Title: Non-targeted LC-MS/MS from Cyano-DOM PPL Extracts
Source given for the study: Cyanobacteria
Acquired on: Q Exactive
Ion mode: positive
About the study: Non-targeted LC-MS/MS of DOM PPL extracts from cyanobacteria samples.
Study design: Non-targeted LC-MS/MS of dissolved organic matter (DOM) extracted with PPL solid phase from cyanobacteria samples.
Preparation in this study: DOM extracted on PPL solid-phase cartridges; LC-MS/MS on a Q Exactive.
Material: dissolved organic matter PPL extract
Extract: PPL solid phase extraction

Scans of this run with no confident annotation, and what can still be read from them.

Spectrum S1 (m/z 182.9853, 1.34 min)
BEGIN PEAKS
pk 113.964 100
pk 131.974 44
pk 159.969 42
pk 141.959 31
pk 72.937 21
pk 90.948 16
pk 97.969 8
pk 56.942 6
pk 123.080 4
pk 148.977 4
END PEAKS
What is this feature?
Reads as inorganic or metal-containing ion.

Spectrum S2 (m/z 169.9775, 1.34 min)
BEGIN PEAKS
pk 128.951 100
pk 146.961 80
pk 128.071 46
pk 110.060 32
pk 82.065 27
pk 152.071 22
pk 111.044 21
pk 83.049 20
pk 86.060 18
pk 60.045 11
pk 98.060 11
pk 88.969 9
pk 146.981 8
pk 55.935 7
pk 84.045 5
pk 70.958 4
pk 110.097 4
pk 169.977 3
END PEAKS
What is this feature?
Likely iron adduct ion: FeC4H6N2O2+.

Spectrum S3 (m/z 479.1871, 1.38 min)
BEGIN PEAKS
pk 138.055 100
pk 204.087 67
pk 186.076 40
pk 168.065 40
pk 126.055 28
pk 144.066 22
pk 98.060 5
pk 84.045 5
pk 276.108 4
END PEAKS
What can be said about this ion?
Likely (NAG)(NAM)-None, CC(=O)NC1C(OC2C(CO)OC(O)C(NC(C)=O)C2OC(C)C(=O)O)OC(CO)C(O)C1O or a close isomer (C19H32N2O13, [M+H-H2O]+). Class: Organooxygen compounds.
Peak formulas, by exact mass: 84.045 C4H6NO+; 98.060 C5H8NO+; 126.055 C6H8NO2+; 138.055 C7H8NO2+; 144.066 C6H10NO3+; 168.065 C8H10NO3+; 186.076 C8H12NO4+; 204.087 C8H14NO5+
Structure candidates, most likely first: (NAG)(NAM)-None, CC(=O)NC1C(OC2C(CO)OC(O)C(NC(C)=O)C2OC(C)C(=O)O)OC(CO)C(O)C1O as [M+H-H2O]+ (0.48); (NAG)(anNAM)-None, CC(=O)NC1C(OC2C3COC(O3)C(NC(C)=O)C2OC(C)C(=O)O)OC(CO)C(O)C1O as [M+H]+ (0.07); beta-MurNAc-(1->4)-GlcpNAc, CC(=O)NC1C(O)OC(CO)C(OC2OC(CO)C(O)C(OC(C)C(=O)O)C2NC(C)=O)C1O as [M+H-H2O]+ (0.07); CC(=O)NC1C(OC(=O)C(C)OC2C(O)C(CO)OC(O)C2NC(C)=O)OC(CO)C(O)C1O as [M+H-H2O]+ (0.03); not listed (0.35)

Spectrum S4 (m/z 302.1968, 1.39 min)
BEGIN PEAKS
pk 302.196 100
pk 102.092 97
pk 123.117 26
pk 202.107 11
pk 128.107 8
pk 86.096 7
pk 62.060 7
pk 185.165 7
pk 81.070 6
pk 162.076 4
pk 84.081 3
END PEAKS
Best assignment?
Tentatively CC1(C)CC(OC(=O)CCC(=O)O)CC(C)(C)N1CCO or a related isomer (C15H27NO5, [M+H]+).
Peak formulas, by exact mass: 62.060 C2H8NO+; 81.070 C6H9+; 86.096 C5H12N+; 102.092 C5H12NO+; 123.117 C9H15+; 128.107 C7H14NO+; 162.076 C6H12NO4+; 202.107 C9H16NO4+; 302.196 C15H28NO5+ precursor
Structure candidates for C15H27NO5 [M+H]+, most likely first: CC1(C)CC(OC(=O)CCC(=O)O)CC(C)(C)N1CCO (0.37); CC1(C)CC(O)CC(C)(C)N1CCOC(=O)CCC(=O)O (0.05); CCON1C(C)(C)CC(OC(=O)CCC(=O)O)CC1(C)C (0.04); CC(O)N1C(C)(C)CC(OC(=O)CCC(=O)O)CC1(C)C (0.03); not listed (0.51)

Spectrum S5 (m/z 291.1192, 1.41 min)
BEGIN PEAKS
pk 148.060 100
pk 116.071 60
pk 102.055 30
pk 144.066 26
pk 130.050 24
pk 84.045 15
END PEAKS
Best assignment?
Tentatively CC(O)C(=O)NC(C)C(=O)NC(CCC(=O)O)C(=O)O or a related isomer (C11H18N2O7, [M+H]+). Class: Carboxylic acids and derivatives.
Peak formulas, by exact mass: 84.045 C4H6NO+; 102.055 C4H8NO2+; 116.071 C5H10NO2+; 130.050 C5H8NO3+; 144.066 C6H10NO3+; 148.060 C5H10NO4+
Structure candidates for C11H18N2O7 [M+H]+, most likely first: CC(O)C(=O)NC(C)C(=O)NC(CCC(=O)O)C(=O)O (0.69); not listed (0.31)

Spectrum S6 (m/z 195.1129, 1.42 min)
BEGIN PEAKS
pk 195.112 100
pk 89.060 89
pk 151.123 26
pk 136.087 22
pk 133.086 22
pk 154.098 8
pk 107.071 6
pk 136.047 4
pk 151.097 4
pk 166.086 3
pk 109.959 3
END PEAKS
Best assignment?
Best ion formula, uncertain: C10H15N2O2+.
Peak formulas, by exact mass: 151.123 C9H15N2+ (loss of CO2); 195.112 C10H15N2O2+ precursor

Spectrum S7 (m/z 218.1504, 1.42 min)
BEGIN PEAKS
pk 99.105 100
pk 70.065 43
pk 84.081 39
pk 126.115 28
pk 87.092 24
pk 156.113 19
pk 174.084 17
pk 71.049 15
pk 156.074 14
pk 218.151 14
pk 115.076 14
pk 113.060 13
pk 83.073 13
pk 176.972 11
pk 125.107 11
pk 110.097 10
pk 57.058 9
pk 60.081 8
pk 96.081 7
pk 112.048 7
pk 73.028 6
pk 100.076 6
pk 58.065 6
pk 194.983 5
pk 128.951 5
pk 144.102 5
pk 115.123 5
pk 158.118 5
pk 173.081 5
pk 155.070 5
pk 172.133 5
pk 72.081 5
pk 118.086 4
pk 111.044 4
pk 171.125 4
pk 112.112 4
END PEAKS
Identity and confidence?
Best ion formula, uncertain: C9H20N3O3+.
Peak formulas, by exact mass: 58.065 C3H8N+; 60.081 C3H10N+; 70.065 C4H8N+; 71.049 C4H7O+; 72.081 C4H10N+; 73.028 C3H5O2+; 84.081 C5H10N+; 87.092 C4H11N2+; 96.081 C6H10N+; 100.076 C5H10NO+; 110.097 C7H12N+; 111.044 C6H7O2+; 113.060 C6H9O2+; 115.076 C6H11O2+; 115.123 C6H15N2+; 118.086 C5H12NO2+; 125.107 C7H13N2+ (loss of C2H7NO3); 144.102 C7H14NO2+ (loss of C2H6N2O); 156.113 C7H14N3O+ (loss of C2H6O2); 218.151 C9H20N3O3+ precursor

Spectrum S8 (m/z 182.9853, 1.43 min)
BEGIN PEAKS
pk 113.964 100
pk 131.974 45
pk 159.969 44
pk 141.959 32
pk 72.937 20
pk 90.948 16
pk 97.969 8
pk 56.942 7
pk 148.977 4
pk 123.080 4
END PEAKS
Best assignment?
Reads as inorganic or metal-containing ion.
